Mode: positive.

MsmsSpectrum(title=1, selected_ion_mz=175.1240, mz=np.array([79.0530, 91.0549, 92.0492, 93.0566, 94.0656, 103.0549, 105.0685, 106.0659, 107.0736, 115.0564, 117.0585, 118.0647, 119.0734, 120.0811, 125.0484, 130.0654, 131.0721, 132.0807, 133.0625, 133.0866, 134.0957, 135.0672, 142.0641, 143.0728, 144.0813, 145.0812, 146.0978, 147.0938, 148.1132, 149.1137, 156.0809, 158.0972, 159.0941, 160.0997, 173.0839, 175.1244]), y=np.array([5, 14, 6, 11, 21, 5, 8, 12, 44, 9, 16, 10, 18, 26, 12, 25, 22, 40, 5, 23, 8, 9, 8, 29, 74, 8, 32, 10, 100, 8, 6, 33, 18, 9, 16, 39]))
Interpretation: Ion C11H15N2+, likely [M+H]+ of C11H14N2; structure open. RT 0.8 min.
Annotated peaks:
m/z 91.0549 C7H7+ loss of C4H8N2
m/z 92.0492 C6H6N+ loss of C5H9N
m/z 93.0566 C6H7N+•
m/z 94.0656 C6H8N+ loss of C5H7N
m/z 103.0549 C8H7+ loss of C3H8N2
m/z 106.0659 C7H8N+ loss of C4H7N
m/z 107.0736 C7H9N+•
m/z 117.0585 C8H7N+•
m/z 118.0647 C8H8N+ loss of C3H7N
m/z 119.0734 C8H9N+•
m/z 120.0811 C8H10N+ loss of C3H5N
m/z 130.0654 C9H8N+ loss of C2H7N
m/z 132.0807 C9H10N+ loss of C2H5N
m/z 143.0728 C10H9N+•
m/z 144.0813 C10H10N+ loss of CH5N
m/z 148.1132 C10H14N+ loss of HCN
m/z 158.0972 C11H12N+ loss of NH3
m/z 175.1244 precursor

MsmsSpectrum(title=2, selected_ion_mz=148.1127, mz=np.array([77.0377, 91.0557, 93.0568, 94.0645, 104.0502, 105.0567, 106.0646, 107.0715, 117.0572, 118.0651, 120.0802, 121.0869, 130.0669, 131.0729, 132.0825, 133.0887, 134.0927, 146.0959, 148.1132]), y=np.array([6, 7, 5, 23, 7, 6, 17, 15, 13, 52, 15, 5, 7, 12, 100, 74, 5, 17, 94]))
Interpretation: The ion is C10H14N+. Possibly formed in the source. RT 0.8 min.
Annotated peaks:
m/z 94.0645 C6H8N+ loss of C4H6
m/z 104.0502 C7H6N+ loss of C3H8
m/z 106.0646 C7H8N+ loss of C3H6
m/z 118.0651 C8H8N+ loss of C2H6
m/z 120.0802 C8H10N+ loss of C2H4
m/z 148.1132 precursor

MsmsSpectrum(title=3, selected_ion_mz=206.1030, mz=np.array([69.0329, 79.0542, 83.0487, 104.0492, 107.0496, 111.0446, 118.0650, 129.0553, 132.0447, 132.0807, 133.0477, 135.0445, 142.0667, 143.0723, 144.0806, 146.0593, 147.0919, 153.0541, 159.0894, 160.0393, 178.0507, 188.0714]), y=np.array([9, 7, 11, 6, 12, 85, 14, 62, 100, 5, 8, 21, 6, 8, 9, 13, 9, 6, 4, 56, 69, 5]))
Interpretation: Ion C8H16NO5+, likely [M+NH4]+ of C8H12O5; structure open. RT 1.1 min.

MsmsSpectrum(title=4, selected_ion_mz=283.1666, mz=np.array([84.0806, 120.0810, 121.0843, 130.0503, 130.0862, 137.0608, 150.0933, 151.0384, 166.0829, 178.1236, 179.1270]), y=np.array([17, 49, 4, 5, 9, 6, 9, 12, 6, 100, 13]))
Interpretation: Tentative formulas, best first: C14H23N2O4+ 0.93. Top candidate: [M+H]+ of C14H22N2O4. Assuming C14H23N2O4+: main product ions: 178.1236 C11H16NO+, 151.0384 C8H7O3+, 137.0608 C8H9O2+, 130.0862 C6H12NO2+, 130.0503 C5H8NO3+, 120.0810 C8H10N+, 84.0806 C5H10N+. RT 1.2 min.

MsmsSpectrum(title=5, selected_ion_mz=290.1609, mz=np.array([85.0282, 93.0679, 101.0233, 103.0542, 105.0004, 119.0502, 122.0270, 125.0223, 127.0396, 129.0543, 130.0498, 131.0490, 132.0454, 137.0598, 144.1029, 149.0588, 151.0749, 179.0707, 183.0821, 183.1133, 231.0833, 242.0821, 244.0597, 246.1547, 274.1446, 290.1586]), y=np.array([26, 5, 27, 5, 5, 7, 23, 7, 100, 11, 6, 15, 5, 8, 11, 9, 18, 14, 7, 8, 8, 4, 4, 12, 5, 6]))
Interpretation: Ion C13H24NO6+, likely [M+H]+ of C13H23NO6; structure open. RT 1.2 min.
Annotated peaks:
m/z 85.0282 C4H5O2+
m/z 101.0233 C4H5O3+
m/z 103.0542 C8H7+
m/z 119.0502 C8H7O+
m/z 127.0396 C6H7O3+
m/z 129.0543 C6H9O3+
m/z 130.0498 C5H8NO3+
m/z 131.0490 C9H7O+
m/z 132.0454 C8H6NO+
m/z 137.0598 C8H9O2+
m/z 144.1029 C7H14NO2+
m/z 151.0749 C9H11O2+
m/z 179.0707 C10H11O3+
m/z 290.1586 precursor

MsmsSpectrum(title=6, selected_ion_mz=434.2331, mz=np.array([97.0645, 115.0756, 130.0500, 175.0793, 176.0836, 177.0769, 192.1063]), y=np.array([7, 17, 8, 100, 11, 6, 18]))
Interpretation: Tentative formulas, best first: C19H36N3O6S+ 0.08. Fragments with one fitting formula: 130.0500 C5H8NO3+, 115.0756 C6H11O2+. RT 2.2 min.

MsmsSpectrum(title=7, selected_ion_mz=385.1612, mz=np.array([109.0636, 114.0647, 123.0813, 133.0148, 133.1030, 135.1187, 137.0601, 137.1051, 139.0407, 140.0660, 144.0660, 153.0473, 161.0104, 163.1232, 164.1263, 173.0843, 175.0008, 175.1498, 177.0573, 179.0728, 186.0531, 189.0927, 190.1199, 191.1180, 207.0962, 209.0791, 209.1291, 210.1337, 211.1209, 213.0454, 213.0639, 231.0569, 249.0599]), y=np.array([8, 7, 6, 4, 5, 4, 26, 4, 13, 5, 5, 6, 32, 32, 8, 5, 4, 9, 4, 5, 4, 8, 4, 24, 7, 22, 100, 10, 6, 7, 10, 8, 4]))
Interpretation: Neutral losses: C6H8O6 to 209.1291. Fragments with one fitting formula: 163.1232 C10H15N2+, 144.0660 C6H10NO3+, 123.0813 C8H11O+. RT 3.0 min.

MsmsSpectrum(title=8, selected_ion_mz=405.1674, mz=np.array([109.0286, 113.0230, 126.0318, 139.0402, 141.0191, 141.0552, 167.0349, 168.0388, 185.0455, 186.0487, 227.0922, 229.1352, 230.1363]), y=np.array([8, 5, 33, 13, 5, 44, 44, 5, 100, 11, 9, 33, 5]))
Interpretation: Neutral losses: C6H8O6 to 229.1352. Fragments with one fitting formula: 141.0552 C7H9O3+, 141.0191 C6H5O4+, 109.0286 C6H5O2+. RT 3.4 min.

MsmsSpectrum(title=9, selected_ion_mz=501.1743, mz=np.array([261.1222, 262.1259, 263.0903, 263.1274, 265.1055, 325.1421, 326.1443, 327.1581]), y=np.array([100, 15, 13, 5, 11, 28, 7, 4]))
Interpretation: The ion is C24H30NaO10+. Another ion of the same compound would help confirm this. Much of the strong signal is not assigned to this ion. RT 3.5 min.

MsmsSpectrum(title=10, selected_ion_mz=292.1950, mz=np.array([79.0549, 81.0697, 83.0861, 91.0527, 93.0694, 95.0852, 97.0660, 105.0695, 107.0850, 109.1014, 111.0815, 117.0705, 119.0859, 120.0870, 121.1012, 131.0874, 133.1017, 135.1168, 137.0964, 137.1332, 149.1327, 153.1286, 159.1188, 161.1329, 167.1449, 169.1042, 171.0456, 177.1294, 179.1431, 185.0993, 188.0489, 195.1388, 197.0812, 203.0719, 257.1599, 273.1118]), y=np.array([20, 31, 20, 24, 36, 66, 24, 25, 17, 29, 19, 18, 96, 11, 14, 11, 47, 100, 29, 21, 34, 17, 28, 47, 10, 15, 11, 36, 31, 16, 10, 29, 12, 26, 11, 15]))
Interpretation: Tentative formulas, best first: C14H30NO3S+ 0.64. Top candidate: [M+H]+ of C14H29NO3S. Assuming C14H30NO3S+: main product ions: 195.1388 C12H19O2+, 179.1431 C12H19O+, 161.1329 C12H17+, 153.1286 C10H17O+, 149.1327 C11H17+, 137.1332 C10H17+, 137.0964 C9H13O+, 135.1168 C10H15+, 133.1017 C10H13+, 121.1012 C9H13+, 119.0859 C9H11+, 117.0705 C9H9+, 111.0815 C7H11O+, 109.1014 C8H13+, 107.0850 C8H11+, 105.0695 C8H9+, 97.0660 C6H9O+, 95.0852 C7H11+, 93.0694 C7H9+, 83.0861 C6H11+, 81.0697 C6H9+, 79.0549 C6H7+. RT 3.7 min.

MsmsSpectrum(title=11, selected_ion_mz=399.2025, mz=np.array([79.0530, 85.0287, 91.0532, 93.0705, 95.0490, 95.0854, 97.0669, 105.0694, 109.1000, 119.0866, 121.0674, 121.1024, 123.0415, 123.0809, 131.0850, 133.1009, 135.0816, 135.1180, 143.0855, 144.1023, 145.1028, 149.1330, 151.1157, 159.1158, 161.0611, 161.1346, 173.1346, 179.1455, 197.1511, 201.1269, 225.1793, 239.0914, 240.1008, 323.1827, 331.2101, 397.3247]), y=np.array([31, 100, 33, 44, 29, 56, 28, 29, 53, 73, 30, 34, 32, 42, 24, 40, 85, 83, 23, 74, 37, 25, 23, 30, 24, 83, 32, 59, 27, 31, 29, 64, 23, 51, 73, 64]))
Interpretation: Best ion formula, uncertain: C20H31O8+. RT 4.3 min.

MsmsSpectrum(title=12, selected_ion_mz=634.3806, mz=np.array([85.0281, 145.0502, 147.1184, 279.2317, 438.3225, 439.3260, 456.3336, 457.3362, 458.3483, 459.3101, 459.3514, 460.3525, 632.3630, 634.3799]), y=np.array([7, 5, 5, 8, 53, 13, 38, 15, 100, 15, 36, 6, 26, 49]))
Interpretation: Neutral losses: C6H8O6 to 458.3483. Fragments with one fitting formula: 85.0281 C4H5O2+. RT 4.5 min.

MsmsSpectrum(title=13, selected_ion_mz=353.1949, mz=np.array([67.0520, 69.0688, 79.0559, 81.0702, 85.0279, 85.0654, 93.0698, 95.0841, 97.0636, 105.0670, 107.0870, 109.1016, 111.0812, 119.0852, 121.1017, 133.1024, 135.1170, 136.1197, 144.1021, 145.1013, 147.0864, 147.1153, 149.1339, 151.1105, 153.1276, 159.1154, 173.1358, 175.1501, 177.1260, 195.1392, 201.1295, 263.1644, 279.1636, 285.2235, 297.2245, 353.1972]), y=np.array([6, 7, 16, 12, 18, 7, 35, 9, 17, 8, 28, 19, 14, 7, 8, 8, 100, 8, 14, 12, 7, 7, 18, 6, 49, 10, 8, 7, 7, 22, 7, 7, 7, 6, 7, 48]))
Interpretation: Best ion formula, uncertain: C17H30NaO6+. This scan alone may not settle the call. RT 4.5 min.
Annotated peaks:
m/z 81.0702 C6H9+
m/z 85.0279 C4H5O2+
m/z 85.0654 C5H9O+
m/z 93.0698 C7H9+
m/z 97.0636 C4H10NaO+
m/z 109.1016 C8H13+
m/z 111.0812 C7H11O+
m/z 119.0852 C9H11+
m/z 121.1017 C9H13+
m/z 133.1024 C10H13+
m/z 135.1170 C10H15+
m/z 145.1013 C11H13+
m/z 151.1105 C8H16NaO+
m/z 153.1276 C10H17O+
m/z 177.1260 C10H18NaO+
m/z 195.1392 C12H19O2+
m/z 263.1644 C16H23O3+ loss of CH7NaO3
m/z 353.1972 precursor

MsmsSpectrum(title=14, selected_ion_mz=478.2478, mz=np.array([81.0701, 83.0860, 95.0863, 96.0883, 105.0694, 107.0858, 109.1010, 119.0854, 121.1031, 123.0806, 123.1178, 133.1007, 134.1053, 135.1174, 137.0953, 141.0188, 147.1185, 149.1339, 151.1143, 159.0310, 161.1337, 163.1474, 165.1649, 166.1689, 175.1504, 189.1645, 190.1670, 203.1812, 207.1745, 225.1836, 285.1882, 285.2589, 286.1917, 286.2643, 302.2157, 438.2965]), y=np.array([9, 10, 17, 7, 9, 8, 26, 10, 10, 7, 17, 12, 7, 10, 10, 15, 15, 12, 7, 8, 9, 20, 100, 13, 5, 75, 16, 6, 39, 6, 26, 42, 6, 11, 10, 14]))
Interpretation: Fragments with one fitting formula: 165.1649 C12H21+, 161.1337 C12H17+, 141.0188 C6H5O4+, 135.1174 C10H15+, 123.1178 C9H15+, 123.0806 C8H11O+, 119.0854 C9H11+, 109.1010 C8H13+, 107.0858 C8H11+, 95.0863 C7H11+, 83.0860 C6H11+, 81.0701 C6H9+. RT 5.1 min.

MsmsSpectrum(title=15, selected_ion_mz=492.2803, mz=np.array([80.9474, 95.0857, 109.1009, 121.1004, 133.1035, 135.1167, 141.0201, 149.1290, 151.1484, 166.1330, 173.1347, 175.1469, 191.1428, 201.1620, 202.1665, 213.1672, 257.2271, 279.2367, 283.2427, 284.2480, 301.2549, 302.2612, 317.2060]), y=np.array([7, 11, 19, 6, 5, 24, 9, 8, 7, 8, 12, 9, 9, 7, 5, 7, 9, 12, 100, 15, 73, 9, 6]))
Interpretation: Best ion formula, uncertain: C27H42NO5S+. RT 5.6 min.
Annotated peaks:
m/z 95.0857 C7H11+
m/z 109.1009 C8H13+
m/z 135.1167 C10H15+
m/z 151.1484 C11H19+
m/z 191.1428 C13H19O+
m/z 213.1672 C13H25S+
m/z 257.2271 C19H29+
m/z 283.2427 C21H31+

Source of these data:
Organism: Homo sapiens
Mass spectrometer: maXis
Preparation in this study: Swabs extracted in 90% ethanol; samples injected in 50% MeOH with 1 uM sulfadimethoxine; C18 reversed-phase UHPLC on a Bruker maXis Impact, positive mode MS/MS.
Treatment: after probiotic supplement
Clinical group: pregnant
Material: urine
Method: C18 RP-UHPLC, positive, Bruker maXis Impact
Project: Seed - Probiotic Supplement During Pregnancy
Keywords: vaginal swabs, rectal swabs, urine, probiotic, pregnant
